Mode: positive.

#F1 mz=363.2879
80.059 11
81.031 27 C3H6NaO+
81.069 20 C6H9+
83.087 16
91.054 25 C7H7+
93.065 11
95.063 14
95.084 31 C7H11+
97.101 19 C7H13+
105.073 13
107.085 16 C8H11+
111.117 21 C8H15+
119.080 14
121.100 49 C9H13+
123.046 12
131.082 33
135.079 15
135.115 24 C10H15+
137.094 13
145.105 26
157.097 12
165.128 11
173.132 14 C13H17+
175.142 17
247.244 25
285.259 100
303.264 47 C19H36NaO+ (C2H4O2 lost)
304.275 33 C21H36O+•
Assignment: Best ion formula, uncertain: C21H40NaO3+. This ion alone may not settle the call. Eluted at 6.6 min.

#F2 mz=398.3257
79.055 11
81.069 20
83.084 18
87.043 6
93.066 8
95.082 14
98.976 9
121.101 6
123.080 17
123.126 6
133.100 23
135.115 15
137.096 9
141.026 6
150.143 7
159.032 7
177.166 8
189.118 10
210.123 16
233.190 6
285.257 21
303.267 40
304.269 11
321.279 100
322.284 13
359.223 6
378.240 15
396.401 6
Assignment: Best ion formula, uncertain: C23H44NO4+. Eluted at 6.6 min.

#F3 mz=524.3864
79.047 5
81.071 5
83.086 4
93.068 7
105.066 5
109.103 8
110.104 7
119.086 6
120.096 5
135.116 14 C10H15+
142.026 100 C2H9NO4P+
143.033 4
144.036 4
145.105 4
147.116 13 C11H15+
149.128 7
161.132 24 C12H17+
165.167 4
178.157 4
182.099 5
216.189 4
261.257 10 C19H33+
341.719 5
368.348 4
383.366 67 C28H47+
384.374 8
385.374 4
505.374 4
Assignment: C30H55NO4P+; most likely C30H54NO4P as [M+H]+. No structure assigned. Likely class: Steroids and steroid derivatives. Eluted at 6.7 min.
Chance of each structure for C30H54NO4P [M+H]+: CC(C)C(C)CCC(C)C1CCC2C3CC=C4CC(OP(=O)(O)OCCN)CCC4(C)C3CCC12C (in silico): 0.09; CC(C)CCCCC(C)C1CCC2C3CC=C4CC(OP(=O)(O)OCCN)CCC4(C)C3CCC12C (in silico): 0.04; none of these: 0.87

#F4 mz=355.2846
79.053 3
81.068 9
83.084 2
85.027 4
86.033 3
91.054 3
95.018 2
95.048 43 C6H7O+
95.072 2
95.086 3
97.104 2
107.084 5
109.063 2
113.059 73 C6H9O2+
114.061 7
120.093 3
169.121 2
222.164 3
224.181 3
238.168 2
277.252 84 C19H33O+ (C2H6O3 lost)
278.258 23
279.258 4
295.264 100
296.265 25
297.265 4
331.298 3
345.228 4
Assignment: Best ion formula, uncertain: C21H39O4+. This scan alone may not settle the call. Eluted at 6.7 min.

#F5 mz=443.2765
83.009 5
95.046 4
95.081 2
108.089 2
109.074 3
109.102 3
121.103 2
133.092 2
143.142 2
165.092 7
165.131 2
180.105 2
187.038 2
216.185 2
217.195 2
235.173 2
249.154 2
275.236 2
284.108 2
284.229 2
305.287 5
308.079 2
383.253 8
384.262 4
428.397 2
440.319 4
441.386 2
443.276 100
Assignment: Neutral losses: C2H4O2 to 383.253. By mass alone: 143.142 C9H19O+. Eluted at 7.0 min.

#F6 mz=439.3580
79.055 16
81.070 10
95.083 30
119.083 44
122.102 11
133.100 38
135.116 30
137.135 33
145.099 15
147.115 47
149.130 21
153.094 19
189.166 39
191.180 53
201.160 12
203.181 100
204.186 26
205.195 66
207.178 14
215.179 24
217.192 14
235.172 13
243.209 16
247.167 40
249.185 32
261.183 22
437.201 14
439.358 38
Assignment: Best ion formula, uncertain: C30H47O2+. Eluted at 7.1 min.

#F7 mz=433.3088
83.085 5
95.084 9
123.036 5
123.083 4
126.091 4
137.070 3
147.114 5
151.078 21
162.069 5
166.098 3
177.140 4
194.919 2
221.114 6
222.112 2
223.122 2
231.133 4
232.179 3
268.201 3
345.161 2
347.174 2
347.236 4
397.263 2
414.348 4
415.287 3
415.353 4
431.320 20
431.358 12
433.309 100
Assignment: By mass alone: 137.070 C7H9N2O+, 126.091 C7H12NO+, 83.085 C6H11+. Eluted at 7.2 min.

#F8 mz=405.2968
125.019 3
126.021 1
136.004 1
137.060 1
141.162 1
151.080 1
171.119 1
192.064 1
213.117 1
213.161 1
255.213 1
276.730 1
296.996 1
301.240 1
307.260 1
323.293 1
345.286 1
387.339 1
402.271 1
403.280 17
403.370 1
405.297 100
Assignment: Ion formula C23H42NaO4+; adduct and structure open. This ion alone may not settle the call. Eluted at 7.4 min.

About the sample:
Source: Homo sapiens
Mass spectrometer: maXis
Extract: methanol-water (1:1)
Method: reverse phase C18, ESI positive, maXis II
Material: feces
Clinical group: liver cirrhosis
Study: twin study
Accession: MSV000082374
